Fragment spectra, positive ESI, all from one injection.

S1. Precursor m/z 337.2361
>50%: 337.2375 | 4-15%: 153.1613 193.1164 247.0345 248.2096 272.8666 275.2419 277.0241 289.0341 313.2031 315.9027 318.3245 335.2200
Tentative composition C20H33O4+. A better scan would help confirm this. Eluted at 328 s.

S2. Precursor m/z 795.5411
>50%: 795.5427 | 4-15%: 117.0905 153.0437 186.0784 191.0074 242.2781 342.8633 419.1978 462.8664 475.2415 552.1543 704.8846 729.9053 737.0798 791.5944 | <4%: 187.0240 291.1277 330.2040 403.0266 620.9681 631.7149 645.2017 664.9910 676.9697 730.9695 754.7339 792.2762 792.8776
Tentative composition C39H80NaO14+. This ion alone may not settle the call. Eluted at 347 s.

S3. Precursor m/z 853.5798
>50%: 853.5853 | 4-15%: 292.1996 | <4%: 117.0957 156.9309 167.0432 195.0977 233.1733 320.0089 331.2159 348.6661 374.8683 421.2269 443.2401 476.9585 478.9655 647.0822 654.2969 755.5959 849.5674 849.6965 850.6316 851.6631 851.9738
Tentative composition C42H86NaO15+. This ion alone may not settle the call. Eluted at 364 s.

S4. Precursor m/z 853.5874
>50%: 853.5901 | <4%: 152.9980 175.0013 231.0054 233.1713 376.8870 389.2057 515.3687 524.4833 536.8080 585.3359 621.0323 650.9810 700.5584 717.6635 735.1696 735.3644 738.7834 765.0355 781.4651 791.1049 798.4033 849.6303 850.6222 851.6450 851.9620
Tentative composition C42H86NaO15+. This ion alone may not settle the call. Eluted at 363 s.

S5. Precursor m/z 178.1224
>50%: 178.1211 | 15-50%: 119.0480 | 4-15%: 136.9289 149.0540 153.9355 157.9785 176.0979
Tentative composition C11H16NO+. Eluted at 201 s.

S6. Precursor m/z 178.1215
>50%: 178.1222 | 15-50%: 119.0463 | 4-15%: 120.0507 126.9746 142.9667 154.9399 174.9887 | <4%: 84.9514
Ion formula C11H16NO+; adduct and structure open. A better scan would help confirm this. Eluted at 116 s.

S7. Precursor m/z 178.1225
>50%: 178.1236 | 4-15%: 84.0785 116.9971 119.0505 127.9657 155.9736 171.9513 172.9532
Tentative composition C11H16NO+. Eluted at 184 s.

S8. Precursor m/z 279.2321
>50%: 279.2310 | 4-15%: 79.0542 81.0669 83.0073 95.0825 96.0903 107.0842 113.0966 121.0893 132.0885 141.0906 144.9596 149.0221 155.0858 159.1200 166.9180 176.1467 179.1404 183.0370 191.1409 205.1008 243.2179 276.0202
Likely formula C18H30O2 ([M+H]+, ion C18H31O2+). Eluted at 286 s.

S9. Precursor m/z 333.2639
>50%: 279.2321 [C18H31O2+] | 15-50%: 280.2345 | 4-15%: 81.0706 [C6H9+] 95.0851 [C7H11+] 109.1017 [C8H13+] 113.0961 [C7H13O+] 127.1126 133.1004 [C10H13+] 135.1171 [C10H15+] 137.1291 147.1185 149.1300 151.1502 153.1288 169.1199 183.1316 187.1349 201.1482 [C11H21O3+] 297.2480 298.2457 | <4%: 85.0639 93.0701 107.0844 123.1128 145.1231 151.1108 203.1255 331.2056
Likely formula C18H36O5 ([M+H]+, ion C18H37O5+). A better scan would help confirm this. Eluted at 286 s.
Possible structures for C18H36O5 [M+H]+ (probability): 0.13 Isophloionolic acid, O=C(O)CCCCCCCC(O)C(O)CCCCCCCCO; 0.05 9,10,13-trihydroxystearic acid, CCCCCC(O)CCC(O)C(O)CCCCCCCC(=O)O; 0.04 9,10,12-trihydroxyoctadecanoic acid, CCCCCCC(O)CC(O)C(O)CCCCCCCC(=O)O; 0.78 not listed

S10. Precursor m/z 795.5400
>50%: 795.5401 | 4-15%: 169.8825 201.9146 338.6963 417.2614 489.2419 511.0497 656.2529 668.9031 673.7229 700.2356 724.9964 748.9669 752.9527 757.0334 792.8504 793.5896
Tentative composition C39H80NaO14+. This ion alone may not settle the call. Eluted at 346 s.

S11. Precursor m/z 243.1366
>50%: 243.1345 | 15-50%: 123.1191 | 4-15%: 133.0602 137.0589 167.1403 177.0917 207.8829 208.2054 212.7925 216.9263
Tentative composition C14H20NaO2+. A better scan would help confirm this. Eluted at 341 s.

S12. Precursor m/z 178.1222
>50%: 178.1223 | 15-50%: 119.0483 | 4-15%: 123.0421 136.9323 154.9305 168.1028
Ion formula C11H16NO+; adduct and structure open. Eluted at 196 s.

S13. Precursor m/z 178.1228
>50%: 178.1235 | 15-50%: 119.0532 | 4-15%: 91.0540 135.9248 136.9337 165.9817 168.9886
Ion formula C11H16NO+; adduct and structure open. Eluted at 349 s.

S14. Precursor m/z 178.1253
>50%: 119.0493 [C8H7O+] | 15-50%: 116.0003 136.9312
Tentative composition C11H16NO+. Eluted at 343 s.

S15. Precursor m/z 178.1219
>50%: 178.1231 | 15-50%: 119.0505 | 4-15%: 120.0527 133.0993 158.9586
Ion formula C11H16NO+; adduct and structure open. A better scan would help confirm this. Eluted at 292 s.

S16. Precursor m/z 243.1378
>50%: 85.1016 [C6H13+] 243.1408 | 15-50%: 99.1158 221.9846
Tentative composition C16H19O2+. Eluted at 339 s.

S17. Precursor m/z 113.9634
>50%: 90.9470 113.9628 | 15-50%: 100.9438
Likely iron adduct ion: FeC2H4NO+. A better scan would help confirm this. Eluted at 184 s.

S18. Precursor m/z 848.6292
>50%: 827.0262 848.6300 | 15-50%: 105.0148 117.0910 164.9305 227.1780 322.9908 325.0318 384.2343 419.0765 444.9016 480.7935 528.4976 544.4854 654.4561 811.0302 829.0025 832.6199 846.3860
Tentative composition C42H90NO15+. A better scan would help confirm this. Eluted at 365 s.

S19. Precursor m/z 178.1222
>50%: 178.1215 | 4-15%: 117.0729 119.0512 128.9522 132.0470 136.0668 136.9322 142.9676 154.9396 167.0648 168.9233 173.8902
Tentative composition C11H16NO+. Eluted at 193 s.

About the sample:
Acquired on: maXis
Study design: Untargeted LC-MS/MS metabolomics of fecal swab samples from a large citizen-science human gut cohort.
Run type: blank
Data set: AmericanGut3K dataset
